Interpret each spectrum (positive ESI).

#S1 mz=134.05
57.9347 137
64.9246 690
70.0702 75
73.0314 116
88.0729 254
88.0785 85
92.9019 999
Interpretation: Reads as inorganic or metal-containing ion. Eluted at 11.9 min.

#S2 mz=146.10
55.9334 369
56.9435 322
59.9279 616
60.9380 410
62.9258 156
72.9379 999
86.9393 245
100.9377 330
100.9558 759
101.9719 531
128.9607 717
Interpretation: Reads as inorganic or metal-containing ion. Eluted at 11.9 min.

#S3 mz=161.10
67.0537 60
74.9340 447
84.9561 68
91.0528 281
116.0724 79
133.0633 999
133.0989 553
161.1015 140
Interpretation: Reads as inorganic or metal-containing ion. A better scan would help confirm this. Eluted at 11.9 min.

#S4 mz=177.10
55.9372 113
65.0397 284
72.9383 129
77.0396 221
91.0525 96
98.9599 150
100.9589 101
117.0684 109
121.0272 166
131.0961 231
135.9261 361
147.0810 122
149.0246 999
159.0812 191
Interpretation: Reads as inorganic or metal-containing ion. A better scan would help confirm this. Eluted at 11.9 min.

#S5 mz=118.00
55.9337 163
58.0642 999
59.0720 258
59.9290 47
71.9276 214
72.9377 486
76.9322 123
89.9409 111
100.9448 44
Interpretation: Reads as inorganic or metal-containing ion. Eluted at 11.9 min.

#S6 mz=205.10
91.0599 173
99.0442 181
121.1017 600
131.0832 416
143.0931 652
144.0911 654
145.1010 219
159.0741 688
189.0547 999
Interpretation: Small ions: 143.0931 C5H11N4O+, 99.0442 C5H7O2+. The spectrum may be mixed. Eluted at 11.9 min.

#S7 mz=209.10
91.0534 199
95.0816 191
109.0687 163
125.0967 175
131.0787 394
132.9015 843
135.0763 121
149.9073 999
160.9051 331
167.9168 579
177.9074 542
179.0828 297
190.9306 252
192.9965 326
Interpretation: Reads as inorganic or metal-containing ion. Eluted at 11.9 min.

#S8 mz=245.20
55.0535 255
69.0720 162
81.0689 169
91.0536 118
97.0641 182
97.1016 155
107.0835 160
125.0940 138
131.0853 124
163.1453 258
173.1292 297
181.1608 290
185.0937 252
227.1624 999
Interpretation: Reads as inorganic or metal-containing ion. A better scan would help confirm this. Eluted at 12.0 min.

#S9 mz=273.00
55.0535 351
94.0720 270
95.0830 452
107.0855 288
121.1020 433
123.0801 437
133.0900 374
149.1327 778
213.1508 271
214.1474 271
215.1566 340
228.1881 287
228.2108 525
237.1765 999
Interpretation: Reads as inorganic or metal-containing ion. A better scan would help confirm this. Eluted at 12.0 min.

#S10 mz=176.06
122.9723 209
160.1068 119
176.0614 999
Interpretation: Reads as inorganic or metal-containing ion. A better scan would help confirm this. Eluted at 12.0 min.

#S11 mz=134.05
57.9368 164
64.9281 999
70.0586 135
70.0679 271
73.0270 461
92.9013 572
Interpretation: Reads as inorganic or metal-containing ion. A better scan would help confirm this. Eluted at 12.0 min.

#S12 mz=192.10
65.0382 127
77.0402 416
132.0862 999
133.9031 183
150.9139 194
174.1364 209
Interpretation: Reads as inorganic or metal-containing ion. A better scan would help confirm this. Eluted at 12.0 min.

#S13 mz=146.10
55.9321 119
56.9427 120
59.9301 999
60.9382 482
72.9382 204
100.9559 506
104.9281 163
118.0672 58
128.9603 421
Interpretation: Reads as inorganic or metal-containing ion. Eluted at 12.0 min.

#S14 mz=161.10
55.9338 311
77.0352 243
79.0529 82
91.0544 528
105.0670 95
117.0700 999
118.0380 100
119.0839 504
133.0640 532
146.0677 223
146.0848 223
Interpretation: Reads as inorganic or metal-containing ion. A better scan would help confirm this. Eluted at 12.0 min.

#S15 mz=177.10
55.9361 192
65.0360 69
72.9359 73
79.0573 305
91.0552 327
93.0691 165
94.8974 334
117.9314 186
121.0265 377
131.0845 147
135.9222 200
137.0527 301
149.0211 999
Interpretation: Reads as inorganic or metal-containing ion. A better scan would help confirm this. Eluted at 12.0 min.

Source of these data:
Sample origin: Mus musculus
MS platform: ABI Sciex 5600 TripleTOF
This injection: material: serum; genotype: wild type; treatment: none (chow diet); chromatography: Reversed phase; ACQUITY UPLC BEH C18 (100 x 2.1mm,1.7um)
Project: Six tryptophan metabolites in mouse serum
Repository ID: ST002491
